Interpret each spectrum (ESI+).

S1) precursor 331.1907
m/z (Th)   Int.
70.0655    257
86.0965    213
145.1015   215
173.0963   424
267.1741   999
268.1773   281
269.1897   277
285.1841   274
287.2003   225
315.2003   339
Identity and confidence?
Precursor loses CO2 to 287.2003, CH2O2 to 285.1841, CH2O2 + H2O to 267.1741. By mass alone: 145.1015 C11H13+, 86.0965 C5H12N+, 70.0655 C4H8N+. Commonly read as 86.0965 (leucine or isoleucine immonium), 70.0655 (proline immonium), though other structures fit. Retention time: 2.8 min.

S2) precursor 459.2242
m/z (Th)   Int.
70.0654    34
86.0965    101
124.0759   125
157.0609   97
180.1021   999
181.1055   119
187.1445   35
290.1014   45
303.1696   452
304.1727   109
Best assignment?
Candidate ion formulas, none certain: C23H31N4O6+ 0.13. By mass alone: 157.0609 C6H9N2O3+, 86.0965 C5H12N+. Retention time: 2.9 min.

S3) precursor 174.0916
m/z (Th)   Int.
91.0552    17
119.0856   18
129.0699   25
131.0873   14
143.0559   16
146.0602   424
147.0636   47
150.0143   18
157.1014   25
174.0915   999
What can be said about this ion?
Likely formula C11H11NO ([M+H]+, ion C11H12NO+). Retention time: 2.9 min.
Peak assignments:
- 119.0856 C9H11+ (C2HNO lost)
- 129.0699 C10H9+ (CH3NO lost)
- 146.0602 C9H8NO+ (C2H4 lost)
- 174.0915 C11H12NO+ precursor

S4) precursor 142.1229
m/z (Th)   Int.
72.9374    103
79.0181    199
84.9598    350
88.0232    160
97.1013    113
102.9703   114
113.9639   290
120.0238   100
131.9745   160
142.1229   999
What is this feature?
Best ion formula, uncertain: C8H16NO+. This ion alone may not settle the call. Some main peaks are unassigned, so the spectrum may be mixed. Retention time: 2.9 min.

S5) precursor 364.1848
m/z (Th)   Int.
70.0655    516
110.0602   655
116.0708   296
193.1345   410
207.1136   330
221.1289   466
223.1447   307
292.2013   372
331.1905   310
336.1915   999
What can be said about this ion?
Precursor loses CO to 336.1915. By mass alone: 116.0708 C5H10NO2+, 70.0655 C4H8N+. Commonly read as 70.0655 (proline immonium), though other structures fit. Retention time: 3.0 min.

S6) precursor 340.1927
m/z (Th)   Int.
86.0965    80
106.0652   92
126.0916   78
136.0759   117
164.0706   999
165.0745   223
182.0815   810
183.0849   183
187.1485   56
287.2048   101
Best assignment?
Candidate ion formulas, none certain: C18H30NO3S+ 0.21. By mass alone: 106.0652 C7H8N+, 86.0965 C5H12N+. Retention time: 2.9 min.

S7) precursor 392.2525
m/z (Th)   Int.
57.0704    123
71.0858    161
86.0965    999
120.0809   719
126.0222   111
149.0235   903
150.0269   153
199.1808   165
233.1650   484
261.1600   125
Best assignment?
Likely formula C21H33N3O4 ([M+H]+, ion C21H34N3O4+). Retention time: 3.0 min.
Peak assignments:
- 57.0704 C4H9+
- 71.0858 C5H11+
- 86.0965 C5H12N+
- 120.0809 C8H10N+
- 149.0235 C8H5O3+
- 199.1808 C11H23N2O+
- 233.1650 C14H21N2O+
- 261.1600 C15H21N2O2+
Structure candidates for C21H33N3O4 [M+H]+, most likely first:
- Phe-Leu-Ile, CCC(C)C(NC(=O)C(CC(C)C)NC(=O)C(N)Cc1ccccc1)C(=O)O, p=0.04
- Phe-Ile-Leu, CCC(C)C(NC(=O)C(N)Cc1ccccc1)C(=O)NC(CC(C)C)C(=O)O, p=0.04
- Ile-Phe-Ile, CCC(C)C(N)C(=O)NC(Cc1ccccc1)C(=O)NC(C(=O)O)C(C)CC, p=0.04
- Leu-Phe-Leu, CC(C)CC(N)C(=O)NC(Cc1ccccc1)C(=O)NC(CC(C)C)C(=O)O, p=0.04
- something else, p=0.84

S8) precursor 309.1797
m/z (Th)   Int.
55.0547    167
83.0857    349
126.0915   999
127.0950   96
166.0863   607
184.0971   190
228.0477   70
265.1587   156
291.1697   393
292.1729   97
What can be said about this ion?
Candidate ion formulas, none certain: C16H25N2O4+ 0.83. The first would be C16H24N2O4 as [M+H]+. Under C16H25N2O4+: fragment formulas: 291.1697 C16H23N2O3+, 184.0971 C9H14NO3+, 166.0863 C9H12NO2+, 126.0915 C7H12NO+, 83.0857 C6H11+, 55.0547 C4H7+. Precursor loses H2O to 291.1697. Retention time: 2.8 min.

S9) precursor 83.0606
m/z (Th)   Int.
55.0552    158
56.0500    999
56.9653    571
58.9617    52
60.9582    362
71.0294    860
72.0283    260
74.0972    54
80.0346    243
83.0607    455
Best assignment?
Ion formula C4H7N2+; adduct and structure open. This scan alone may not settle the call. Some main peaks are unassigned, so the spectrum may be mixed. Retention time: 3.0 min.

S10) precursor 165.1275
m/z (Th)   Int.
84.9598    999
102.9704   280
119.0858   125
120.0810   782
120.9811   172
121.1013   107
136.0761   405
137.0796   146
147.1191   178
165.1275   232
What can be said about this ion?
Precursor loses C2H6O to 119.0858. By mass alone: 121.1013 C9H13+, 120.0810 C8H10N+, 119.0858 C9H11+. Commonly read as 120.0810 (phenylalanine immonium), though other structures fit. Retention time: 2.9 min.

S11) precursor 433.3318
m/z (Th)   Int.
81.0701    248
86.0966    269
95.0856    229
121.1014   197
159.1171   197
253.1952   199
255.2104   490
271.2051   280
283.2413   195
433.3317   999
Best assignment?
By mass alone: 159.1171 C12H15+, 121.1014 C9H13+, 95.0856 C7H11+, 86.0966 C5H12N+, 81.0701 C6H9+. Commonly read as 86.0966 (leucine or isoleucine immonium), though other structures fit. Retention time: 3.0 min.

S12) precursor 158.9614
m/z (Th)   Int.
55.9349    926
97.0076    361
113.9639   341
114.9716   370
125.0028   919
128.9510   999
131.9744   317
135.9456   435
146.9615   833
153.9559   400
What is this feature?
Likely inorganic or metal-containing ion. Retention time: 3.0 min.

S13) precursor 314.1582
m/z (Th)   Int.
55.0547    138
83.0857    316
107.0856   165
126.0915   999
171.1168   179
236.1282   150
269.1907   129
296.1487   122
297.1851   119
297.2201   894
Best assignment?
Precursor loses H2O to 296.1487. By mass alone: 171.1168 C13H15+, 107.0856 C8H11+, 83.0857 C6H11+, 55.0547 C4H7+. Retention time: 2.9 min.

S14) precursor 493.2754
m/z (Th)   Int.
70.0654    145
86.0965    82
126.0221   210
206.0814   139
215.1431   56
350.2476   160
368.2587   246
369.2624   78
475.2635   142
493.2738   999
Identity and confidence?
Candidate ion formulas, none certain: C26H41N2O5S+ 0.13. Precursor loses H2O to 475.2635. By mass alone: 86.0965 C5H12N+, 70.0654 C4H8N+. Commonly read as 86.0965 (leucine or isoleucine immonium), 70.0654 (proline immonium), though other structures fit. Retention time: 2.9 min.

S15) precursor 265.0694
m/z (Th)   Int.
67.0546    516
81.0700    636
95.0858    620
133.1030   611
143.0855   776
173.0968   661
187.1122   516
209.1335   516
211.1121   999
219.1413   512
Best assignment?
By mass alone: 95.0858 C7H11+, 81.0700 C6H9+, 67.0546 C5H7+. Retention time: 2.8 min.

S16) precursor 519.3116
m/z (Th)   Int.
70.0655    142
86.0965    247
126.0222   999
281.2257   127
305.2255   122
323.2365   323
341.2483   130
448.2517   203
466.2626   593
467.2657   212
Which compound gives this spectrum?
Best ion formula, uncertain: C25H47N2O7S+. Retention time: 2.9 min.
Peak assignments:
- 70.0655 C4H8N+
- 86.0965 C5H12N+
- 126.0222 C2H8NO3S+
- 281.2257 C21H29+
- 341.2483 C23H33O2+
- 448.2517 C25H38NO4S+ (H9NO3 lost)
- 466.2626 C25H40NO5S+ (2 H2O + NH3 lost)
Structure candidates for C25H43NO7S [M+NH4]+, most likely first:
- CC(CC(=O)NCCS(=O)(=O)O)C1CCC2C3C(O)C(O)C4CC(O)CCC4(C)C3CCC12C (in silico), p=0.11
- something else, p=0.89

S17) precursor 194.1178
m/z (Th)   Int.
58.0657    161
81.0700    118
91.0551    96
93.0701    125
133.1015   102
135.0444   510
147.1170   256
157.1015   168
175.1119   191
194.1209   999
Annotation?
Precursor loses C3H9N to 135.0444. By mass alone: 147.1170 C11H15+, 133.1015 C10H13+, 93.0701 C7H9+, 91.0551 C7H7+, 81.0700 C6H9+, 58.0657 C3H8N+. Commonly read as 91.0551 (benzyl or tropylium), though other structures fit. Retention time: 2.9 min.

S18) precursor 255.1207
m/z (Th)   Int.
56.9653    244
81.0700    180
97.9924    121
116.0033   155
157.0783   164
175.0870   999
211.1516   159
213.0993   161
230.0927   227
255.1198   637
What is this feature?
By mass alone: 81.0700 C6H9+. Retention time: 2.8 min.

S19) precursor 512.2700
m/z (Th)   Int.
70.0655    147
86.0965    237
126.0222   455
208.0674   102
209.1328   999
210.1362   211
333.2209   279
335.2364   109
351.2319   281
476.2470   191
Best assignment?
Best ion formula, uncertain: C26H42NO7S+. Retention time: 3.0 min.
Peak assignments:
- 70.0655 C4H8N+
- 86.0965 C5H12N+
- 126.0222 C2H8NO3S+
- 209.1328 C16H17+
- 333.2209 C24H29O+
- 335.2364 C24H31O+
- 351.2319 C24H31O2+
- 476.2470 C26H38NO5S+ (2 H2O lost)

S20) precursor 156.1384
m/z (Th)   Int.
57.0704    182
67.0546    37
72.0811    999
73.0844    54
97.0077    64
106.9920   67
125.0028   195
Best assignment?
Likely formula C9H17NO ([M+H]+, ion C9H18NO+). Retention time: 3.0 min.
Peak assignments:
- 57.0704 C4H9+ (C5H9NO lost)
- 72.0811 C4H10N+ (C5H8O lost)

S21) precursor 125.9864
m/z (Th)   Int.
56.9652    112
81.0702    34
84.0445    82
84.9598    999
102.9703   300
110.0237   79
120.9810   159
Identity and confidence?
Probably not a sample metabolite as such: calcium adduct ion, CaC3H4NO2+. Retention time: 3.0 min.

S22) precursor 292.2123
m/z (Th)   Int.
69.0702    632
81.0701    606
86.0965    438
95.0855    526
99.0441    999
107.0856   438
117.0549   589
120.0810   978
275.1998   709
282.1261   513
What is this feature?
Best ion formula, uncertain: C14H30NO5+. This ion alone may not settle the call. Retention time: 2.9 min.
Peak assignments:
- 69.0702 C5H9+
- 81.0701 C6H9+
- 86.0965 C5H12N+
- 95.0855 C7H11+
- 99.0441 C5H7O2+
- 107.0856 C8H11+
- 117.0549 C5H9O3+
- 120.0810 C8H10N+

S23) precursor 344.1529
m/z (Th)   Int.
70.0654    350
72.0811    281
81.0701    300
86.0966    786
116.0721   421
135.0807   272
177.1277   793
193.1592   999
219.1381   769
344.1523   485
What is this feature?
Likely formula C16H25NO5S ([M+H]+, ion C16H26NO5S+). Retention time: 2.9 min.
Peak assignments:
- 70.0654 C4H8N+
- 72.0811 C4H10N+
- 81.0701 C6H9+
- 86.0966 C5H12N+
- 135.0807 C9H11O+
- 177.1277 C12H17O+
- 193.1592 C13H21O+
- 219.1381 C14H19O2+
- 344.1523 C16H26NO5S+ precursor

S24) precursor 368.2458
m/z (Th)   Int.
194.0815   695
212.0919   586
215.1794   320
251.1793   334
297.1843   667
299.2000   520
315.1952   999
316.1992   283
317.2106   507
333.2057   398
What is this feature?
No annotation. Retention time: 3.0 min.

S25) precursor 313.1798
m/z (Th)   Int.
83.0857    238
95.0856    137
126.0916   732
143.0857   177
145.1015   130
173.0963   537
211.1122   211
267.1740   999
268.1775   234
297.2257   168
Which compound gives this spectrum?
Ion formula C20H25O3+; adduct and structure open. This scan alone may not settle the call. Retention time: 2.8 min.
Peak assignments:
- 83.0857 C6H11+
- 95.0856 C7H11+
- 143.0857 C11H11+
- 145.1015 C11H13+
- 173.0963 C12H13O+
- 211.1122 C15H15O+
- 267.1740 C19H23O+ (CH2O2 lost)

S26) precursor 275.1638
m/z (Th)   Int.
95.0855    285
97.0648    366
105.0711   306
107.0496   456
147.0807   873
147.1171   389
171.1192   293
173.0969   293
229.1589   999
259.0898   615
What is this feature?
Precursor loses CH2O2 to 229.1589. By mass alone: 147.1171 C11H15+, 107.0496 C7H7O+, 95.0855 C7H11+. Retention time: 2.9 min.

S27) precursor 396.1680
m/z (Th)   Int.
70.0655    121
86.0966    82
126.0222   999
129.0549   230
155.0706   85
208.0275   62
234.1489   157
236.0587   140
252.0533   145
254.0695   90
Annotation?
Candidate ion formulas, none certain: C16H30NO8S+ 0.48. By mass alone: 86.0966 C5H12N+, 70.0655 C4H8N+. Retention time: 2.8 min.

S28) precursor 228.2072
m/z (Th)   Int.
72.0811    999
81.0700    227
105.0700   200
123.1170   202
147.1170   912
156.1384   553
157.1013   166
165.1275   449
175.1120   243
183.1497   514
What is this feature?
Best ion formula, uncertain: C12H26N3O+. This spectrum alone may not be enough to confirm it. Retention time: 3.0 min.
Peak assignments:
- 72.0811 C4H10N+
- 81.0700 C6H9+
- 105.0700 C8H9+
- 123.1170 C9H15+
- 156.1384 C9H18NO+ (C3H8N2 lost)
- 183.1497 C10H19N2O+ (C2H7N lost)

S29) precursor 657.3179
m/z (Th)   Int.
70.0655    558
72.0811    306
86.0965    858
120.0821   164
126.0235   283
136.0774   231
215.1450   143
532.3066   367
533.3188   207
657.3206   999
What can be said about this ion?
By mass alone: 86.0965 C5H12N+, 72.0811 C4H10N+, 70.0655 C4H8N+. Commonly read as 86.0965 (leucine or isoleucine immonium), 70.0655 (proline immonium), though other structures fit. Retention time: 3.0 min.

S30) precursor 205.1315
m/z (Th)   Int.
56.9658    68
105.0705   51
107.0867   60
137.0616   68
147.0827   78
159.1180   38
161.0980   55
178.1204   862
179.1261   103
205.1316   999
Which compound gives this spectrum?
Best ion formula, uncertain: C10H18N2NaO+. This scan alone may not settle the call. Retention time: 3.0 min.
Peak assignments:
- 105.0705 C8H9+
- 178.1204 C9H17NNaO+ (HCN lost)
- 205.1316 C10H18N2NaO+ precursor

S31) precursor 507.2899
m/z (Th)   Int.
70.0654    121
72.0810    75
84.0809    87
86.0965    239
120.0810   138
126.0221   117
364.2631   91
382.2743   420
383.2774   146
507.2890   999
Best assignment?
By mass alone: 120.0810 C8H10N+, 86.0965 C5H12N+, 84.0809 C5H10N+, 72.0810 C4H10N+, 70.0654 C4H8N+. Commonly read as 120.0810 (phenylalanine immonium), 86.0965 (leucine or isoleucine immonium), 84.0809 (lysine or pipecolate immonium), though other structures fit. Retention time: 2.9 min.

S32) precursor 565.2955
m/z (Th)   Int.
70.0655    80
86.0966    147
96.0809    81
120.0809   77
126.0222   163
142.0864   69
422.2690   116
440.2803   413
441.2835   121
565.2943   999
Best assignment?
Candidate ion formulas, none certain: C29H45N2O7S+ 0.20. By mass alone: 120.0809 C8H10N+, 96.0809 C6H10N+, 86.0966 C5H12N+, 70.0655 C4H8N+. Commonly read as 120.0809 (phenylalanine immonium), 86.0966 (leucine or isoleucine immonium), 70.0655 (proline immonium), though other structures fit. Retention time: 2.9 min.

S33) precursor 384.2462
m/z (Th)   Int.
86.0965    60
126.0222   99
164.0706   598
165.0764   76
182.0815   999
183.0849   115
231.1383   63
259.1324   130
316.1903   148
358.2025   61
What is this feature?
By mass alone: 86.0965 C5H12N+. Retention time: 2.9 min.

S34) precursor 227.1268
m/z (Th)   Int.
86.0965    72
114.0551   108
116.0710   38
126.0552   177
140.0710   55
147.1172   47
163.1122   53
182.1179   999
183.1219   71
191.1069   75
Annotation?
Ion formula C12H19O4+; adduct and structure open. This scan alone may not settle the call. Some main peaks are unassigned, so the spectrum may be mixed. Retention time: 2.8 min.

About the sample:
Organism or sample type: Mus musculus
Mass spectrometer: Q-Exactive
Study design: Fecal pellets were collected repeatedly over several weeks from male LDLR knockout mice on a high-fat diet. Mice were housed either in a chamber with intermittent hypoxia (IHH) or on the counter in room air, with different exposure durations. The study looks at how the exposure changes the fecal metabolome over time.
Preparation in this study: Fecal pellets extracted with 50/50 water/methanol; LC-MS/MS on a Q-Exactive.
Latitude and longitude as deposited: 32.84 N, 117.26 W
Time: collection 2
Dose: 4 weeks
Genotype: LDLR knockout
Treatment: intermittent hypoxia (IHH)
Medium: high-fat diet
Cage: 10
Material: feces
Extract: 50/50 water/methanol
Setting: In chamber
Data set: Mouse Fecal Metabolites
